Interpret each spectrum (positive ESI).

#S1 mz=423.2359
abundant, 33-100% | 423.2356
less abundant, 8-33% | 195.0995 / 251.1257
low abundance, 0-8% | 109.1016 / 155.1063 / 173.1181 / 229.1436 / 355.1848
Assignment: Tentative composition C21H36NaO7+. Eluted at 8.2 min.
Peak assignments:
- 109.1016 C8H13+
- 155.1063 C9H15O2+
- 173.1181 C9H17O3+
- 195.0995 C9H16NaO3+
- 229.1436 C12H21O4+
- 251.1257 C12H20NaO4+
- 423.2356 C21H36NaO7+ precursor

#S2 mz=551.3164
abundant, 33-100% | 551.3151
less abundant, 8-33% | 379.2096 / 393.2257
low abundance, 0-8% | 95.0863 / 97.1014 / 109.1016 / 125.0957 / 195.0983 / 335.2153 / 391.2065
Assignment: Fragments with one fitting formula: 109.1016 C8H13+, 97.1014 C7H13+, 95.0863 C7H11+. Eluted at 9.4 min.

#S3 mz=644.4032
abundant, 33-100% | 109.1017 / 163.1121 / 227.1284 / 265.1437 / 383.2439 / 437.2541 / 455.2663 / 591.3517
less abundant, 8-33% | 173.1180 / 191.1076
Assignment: Formula candidates: C33H58NO11+ (87% of fragment height). Fragments with one fitting formula: 173.1180 C9H17O3+, 163.1121 C11H15O+, 109.1017 C8H13+. Eluted at 9.4 min.

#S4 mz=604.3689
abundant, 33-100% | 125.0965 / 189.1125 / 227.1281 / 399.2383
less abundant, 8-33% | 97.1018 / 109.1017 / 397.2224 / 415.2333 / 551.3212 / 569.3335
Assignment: Tentative composition C30H54NO11+. Eluted at 9.2 min.
Peak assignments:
- 97.1018 C7H13+
- 109.1017 C8H13+
- 125.0965 C8H13O+
- 189.1125 C9H17O4+
- 227.1281 C12H19O4+
- 397.2224 C21H33O7+
- 399.2383 C21H35O7+
- 415.2333 C21H35O8+
- 569.3335 C30H49O10+ (H2O + NH3 lost)

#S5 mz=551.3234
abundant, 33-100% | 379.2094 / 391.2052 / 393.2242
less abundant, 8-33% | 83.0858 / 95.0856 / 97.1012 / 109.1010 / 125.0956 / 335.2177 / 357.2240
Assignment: Fragments with one fitting formula: 109.1010 C8H13+, 97.1012 C7H13+, 95.0856 C7H11+, 83.0858 C6H11+. Eluted at 9.3 min.

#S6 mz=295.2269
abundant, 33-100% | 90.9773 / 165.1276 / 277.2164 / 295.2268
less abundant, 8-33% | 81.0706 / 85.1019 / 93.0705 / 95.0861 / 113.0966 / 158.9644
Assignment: Likely formula C18H30O3 ([M+H]+, ion C18H31O3+). Estimated probability 0.85. Eluted at 8.7 min.
Peak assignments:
- 81.0706 C6H9+
- 85.1019 C6H13+
- 93.0705 C7H9+
- 95.0861 C7H11+
- 113.0966 C7H13O+
- 165.1276 C11H17O+
- 277.2164 C18H29O2+ (H2O lost)
- 295.2268 C18H31O3+ precursor
Possible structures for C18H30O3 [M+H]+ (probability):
- 8-(5-hexylfuran-2-yl)octanoic acid, CCCCCCc1ccc(CCCCCCCC(=O)O)o1: 0.41
- other: 0.59

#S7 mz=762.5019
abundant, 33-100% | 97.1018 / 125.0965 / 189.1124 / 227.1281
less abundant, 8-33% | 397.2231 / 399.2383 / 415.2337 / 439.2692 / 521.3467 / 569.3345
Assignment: Likely formula C39H68O13 ([M+NH4]+, ion C39H72NO13+). Estimated probability 0.75. Eluted at 9.2 min.
Peak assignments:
- 97.1018 C7H13+
- 125.0965 C8H13O+
- 189.1124 C9H17O4+
- 227.1281 C12H19O4+
- 397.2231 C21H33O7+
- 399.2383 C21H35O7+
- 415.2337 C21H35O8+
- 439.2692 C24H39O7+

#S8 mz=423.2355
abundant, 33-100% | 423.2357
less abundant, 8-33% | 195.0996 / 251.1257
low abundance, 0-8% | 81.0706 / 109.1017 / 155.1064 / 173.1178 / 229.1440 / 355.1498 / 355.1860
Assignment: Tentative composition C21H36NaO7+. Eluted at 8.1 min.
Peak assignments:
- 81.0706 C6H9+
- 109.1017 C8H13+
- 155.1064 C9H15O2+
- 173.1178 C9H17O3+
- 195.0996 C9H16NaO3+
- 229.1440 C12H21O4+
- 251.1257 C12H20NaO4+
- 423.2357 C21H36NaO7+ precursor

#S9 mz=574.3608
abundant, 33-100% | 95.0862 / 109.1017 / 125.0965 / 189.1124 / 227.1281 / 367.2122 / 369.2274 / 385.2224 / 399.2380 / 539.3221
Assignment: Formula candidates: C29H52NO10+ (97% of fragment height). Fragments with one fitting formula: 125.0965 C8H13O+, 109.1017 C8H13+, 95.0862 C7H11+. Eluted at 9.4 min.

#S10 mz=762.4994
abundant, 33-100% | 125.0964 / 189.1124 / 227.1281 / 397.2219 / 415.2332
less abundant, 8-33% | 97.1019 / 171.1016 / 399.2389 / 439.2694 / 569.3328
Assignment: Likely formula C39H68O13 ([M+NH4]+, ion C39H72NO13+). Estimated probability 0.75. Eluted at 9.2 min.
Peak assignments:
- 97.1019 C7H13+
- 125.0964 C8H13O+
- 171.1016 C9H15O3+
- 189.1124 C9H17O4+
- 227.1281 C12H19O4+
- 399.2389 C21H35O7+
- 415.2332 C21H35O8+
- 439.2694 C24H39O7+

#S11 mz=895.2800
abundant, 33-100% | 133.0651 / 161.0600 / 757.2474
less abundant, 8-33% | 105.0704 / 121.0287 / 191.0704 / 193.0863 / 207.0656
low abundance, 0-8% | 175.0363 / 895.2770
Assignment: Likely formula C46H48O17 ([M+Na]+, ion C46H48NaO17+). Estimated probability 0.85. Eluted at 8.1 min.
Peak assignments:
- 105.0704 C8H9+
- 121.0287 C7H5O2+
- 133.0651 C9H9O+
- 161.0600 C10H9O2+
- 175.0363 C8H8NaO3+
- 191.0704 C11H11O3+
- 193.0863 C11H13O3+
- 207.0656 C11H11O4+
- 757.2474 C39H42NaO14+
- 895.2770 C46H48NaO17+ precursor

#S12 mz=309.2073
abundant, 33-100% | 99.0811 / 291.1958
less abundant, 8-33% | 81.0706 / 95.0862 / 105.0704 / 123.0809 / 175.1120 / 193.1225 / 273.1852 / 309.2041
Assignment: A weak lead: FA 18:4;O2, C18H28O4, [M+H]+. Estimated probability 0.65. Eluted at 9.1 min.
Peak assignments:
- 81.0706 C6H9+
- 95.0862 C7H11+
- 99.0811 C6H11O+
- 105.0704 C8H9+
- 123.0809 C8H11O+
- 175.1120 C12H15O+
- 193.1225 C12H17O2+
- 273.1852 C18H25O2+ (2 H2O lost)
- 291.1958 C18H27O3+ (H2O lost)
- 309.2041 C18H29O4+ precursor

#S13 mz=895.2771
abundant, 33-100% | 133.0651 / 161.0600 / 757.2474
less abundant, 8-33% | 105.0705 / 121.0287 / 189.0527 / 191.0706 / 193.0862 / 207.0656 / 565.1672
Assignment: Likely formula C46H48O17 ([M+Na]+, ion C46H48NaO17+). Estimated probability 0.85. Eluted at 8.2 min.
Peak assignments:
- 105.0705 C8H9+
- 121.0287 C7H5O2+
- 133.0651 C9H9O+
- 161.0600 C10H9O2+
- 189.0527 C9H10NaO3+
- 191.0706 C11H11O3+
- 193.0862 C11H13O3+
- 207.0656 C11H11O4+
- 757.2474 C39H42NaO14+

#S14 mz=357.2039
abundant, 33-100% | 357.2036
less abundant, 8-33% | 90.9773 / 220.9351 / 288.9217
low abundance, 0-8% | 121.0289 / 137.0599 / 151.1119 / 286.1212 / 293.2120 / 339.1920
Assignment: Fragments with one fitting formula: 151.1119 C10H15O+. Eluted at 8.2 min.

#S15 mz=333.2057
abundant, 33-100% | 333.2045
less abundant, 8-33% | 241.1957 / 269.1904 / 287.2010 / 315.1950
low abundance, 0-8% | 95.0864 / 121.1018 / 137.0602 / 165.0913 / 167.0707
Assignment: Losses from the precursor: H2O to 315.1950, CH2O2 to 287.2010, CH2O2 + H2O to 269.1904. Fragments with one fitting formula: 137.0602 C8H9O2+, 121.1018 C9H13+, 95.0864 C7H11+. Eluted at 7.9 min.

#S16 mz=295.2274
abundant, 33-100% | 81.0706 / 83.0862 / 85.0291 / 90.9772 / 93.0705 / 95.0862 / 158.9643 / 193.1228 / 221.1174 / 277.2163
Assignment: Ion formula C18H31O3+; adduct and structure open. This scan alone may not settle the call. Estimated probability 0.98. Eluted at 8.6 min.
Peak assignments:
- 81.0706 C6H9+
- 83.0862 C6H11+
- 85.0291 C4H5O2+
- 93.0705 C7H9+
- 95.0862 C7H11+
- 193.1228 C12H17O2+
- 277.2163 C18H29O2+ (H2O lost)

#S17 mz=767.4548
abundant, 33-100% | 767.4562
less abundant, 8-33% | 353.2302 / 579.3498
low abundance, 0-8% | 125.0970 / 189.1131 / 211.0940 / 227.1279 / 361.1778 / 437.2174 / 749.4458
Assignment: Likely formula C39H68O13 ([M+Na]+, ion C39H68NaO13+). Estimated probability 0.77. Eluted at 9.2 min.
Peak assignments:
- 125.0970 C8H13O+
- 189.1131 C9H17O4+
- 211.0940 C9H16NaO4+
- 227.1279 C12H19O4+
- 353.2302 C18H34NaO5+
- 749.4458 C39H66NaO12+ (H2O lost)
- 767.4562 C39H68NaO13+ precursor

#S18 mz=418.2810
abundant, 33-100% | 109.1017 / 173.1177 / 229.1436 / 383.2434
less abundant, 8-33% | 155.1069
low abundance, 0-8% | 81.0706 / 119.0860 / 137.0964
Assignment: Tentative composition C21H40NO7+. Eluted at 8.4 min.
Peak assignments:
- 81.0706 C6H9+
- 109.1017 C8H13+
- 119.0860 C9H11+
- 137.0964 C9H13O+
- 155.1069 C9H15O2+
- 173.1177 C9H17O3+
- 229.1436 C12H21O4+
- 383.2434 C21H35O6+ (H2O + NH3 lost)

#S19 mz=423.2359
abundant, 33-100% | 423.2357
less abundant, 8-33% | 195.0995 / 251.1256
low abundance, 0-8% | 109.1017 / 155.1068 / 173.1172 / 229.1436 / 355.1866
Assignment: Tentative composition C21H36NaO7+. Eluted at 8.3 min.
Peak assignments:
- 109.1017 C8H13+
- 155.1068 C9H15O2+
- 173.1172 C9H17O3+
- 195.0995 C9H16NaO3+
- 229.1436 C12H21O4+
- 251.1256 C12H20NaO4+
- 423.2357 C21H36NaO7+ precursor

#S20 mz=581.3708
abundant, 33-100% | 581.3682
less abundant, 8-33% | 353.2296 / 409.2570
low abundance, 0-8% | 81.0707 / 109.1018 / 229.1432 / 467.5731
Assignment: Fragments with one fitting formula: 109.1018 C8H13+, 81.0707 C6H9+. Eluted at 8.5 min.

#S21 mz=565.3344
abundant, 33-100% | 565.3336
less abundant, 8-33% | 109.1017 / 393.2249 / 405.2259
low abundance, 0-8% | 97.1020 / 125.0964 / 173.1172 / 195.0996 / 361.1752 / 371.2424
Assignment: Fragments with one fitting formula: 125.0964 C8H13O+, 109.1017 C8H13+, 97.1020 C7H13+. Eluted at 9.5 min.

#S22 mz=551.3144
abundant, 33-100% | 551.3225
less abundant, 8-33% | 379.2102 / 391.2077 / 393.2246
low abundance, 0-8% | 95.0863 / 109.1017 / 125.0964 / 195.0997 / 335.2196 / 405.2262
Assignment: Fragments with one fitting formula: 125.0964 C8H13O+, 109.1017 C8H13+, 95.0863 C7H11+. Eluted at 9.4 min.

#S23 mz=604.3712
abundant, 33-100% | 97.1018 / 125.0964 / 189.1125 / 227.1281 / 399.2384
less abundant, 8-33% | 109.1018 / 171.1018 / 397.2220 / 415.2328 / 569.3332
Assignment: Tentative composition C30H54NO11+. Eluted at 9.1 min.
Peak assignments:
- 97.1018 C7H13+
- 109.1018 C8H13+
- 125.0964 C8H13O+
- 171.1018 C9H15O3+
- 189.1125 C9H17O4+
- 227.1281 C12H19O4+
- 399.2384 C21H35O7+
- 415.2328 C21H35O8+
- 569.3332 C30H49O10+ (H2O + NH3 lost)

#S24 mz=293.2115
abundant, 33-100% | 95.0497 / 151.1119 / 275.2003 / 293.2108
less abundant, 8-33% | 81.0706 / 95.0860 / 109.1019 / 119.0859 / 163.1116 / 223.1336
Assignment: Ion formula C18H29O3+; adduct and structure open. Estimated probability 1.00. Eluted at 8.3 min.
Peak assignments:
- 81.0706 C6H9+
- 95.0497 C6H7O+
- 95.0860 C7H11+
- 109.1019 C8H13+
- 119.0859 C9H11+
- 151.1119 C10H15O+
- 163.1116 C11H15O+
- 223.1336 C13H19O3+ (C5H10 lost)
- 293.2108 C18H29O3+ precursor

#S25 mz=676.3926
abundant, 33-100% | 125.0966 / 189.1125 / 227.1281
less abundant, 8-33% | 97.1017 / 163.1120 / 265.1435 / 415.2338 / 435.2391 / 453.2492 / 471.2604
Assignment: Formula candidates: C33H58NO13+ (87% of fragment height). Fragments with one fitting formula: 163.1120 C11H15O+, 125.0966 C8H13O+, 97.1017 C7H13+. Eluted at 8.5 min.

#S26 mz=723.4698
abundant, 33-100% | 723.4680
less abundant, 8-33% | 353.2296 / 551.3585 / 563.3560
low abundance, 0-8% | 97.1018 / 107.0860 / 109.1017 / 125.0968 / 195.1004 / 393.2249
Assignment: Fragments with one fitting formula: 125.0968 C8H13O+, 109.1017 C8H13+, 107.0860 C8H11+, 97.1018 C7H13+. Eluted at 9.5 min.

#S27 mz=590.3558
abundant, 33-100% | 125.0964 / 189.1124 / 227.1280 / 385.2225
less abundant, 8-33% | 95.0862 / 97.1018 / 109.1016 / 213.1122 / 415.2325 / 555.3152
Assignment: Formula candidates: C29H52NO11+ (81% of fragment height). Fragments with one fitting formula: 125.0964 C8H13O+, 109.1016 C8H13+, 97.1018 C7H13+, 95.0862 C7H11+. Eluted at 9.0 min.

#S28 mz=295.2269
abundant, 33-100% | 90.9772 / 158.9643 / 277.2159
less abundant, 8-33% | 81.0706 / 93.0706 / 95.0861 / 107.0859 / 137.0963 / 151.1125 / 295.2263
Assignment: Likely formula C18H30O3 ([M+H]+, ion C18H31O3+). Estimated probability 0.80. Eluted at 8.4 min.
Peak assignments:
- 81.0706 C6H9+
- 93.0706 C7H9+
- 95.0861 C7H11+
- 107.0859 C8H11+
- 137.0963 C9H13O+
- 151.1125 C10H15O+
- 295.2263 C18H31O3+ precursor

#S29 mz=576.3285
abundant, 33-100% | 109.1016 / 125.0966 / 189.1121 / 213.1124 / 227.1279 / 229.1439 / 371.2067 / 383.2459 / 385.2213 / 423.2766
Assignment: Formula candidates: C30H46N3O8+ (82% of fragment height). Fragments with one fitting formula: 125.0966 C8H13O+, 109.1016 C8H13+. Eluted at 8.7 min.

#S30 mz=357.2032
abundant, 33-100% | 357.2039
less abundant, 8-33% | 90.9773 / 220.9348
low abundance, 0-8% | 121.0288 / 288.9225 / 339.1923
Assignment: Tentative composition C20H30NaO4+. This ion alone may not settle the call. Eluted at 8.4 min.

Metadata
Organism: Mus musculus
Acquired on: Q Exactive
This injection: extract: methanol-water (4:1); material: feces; method: C18 reverse phase, positive ESI, Q Exactive; health: healthy
Dataset: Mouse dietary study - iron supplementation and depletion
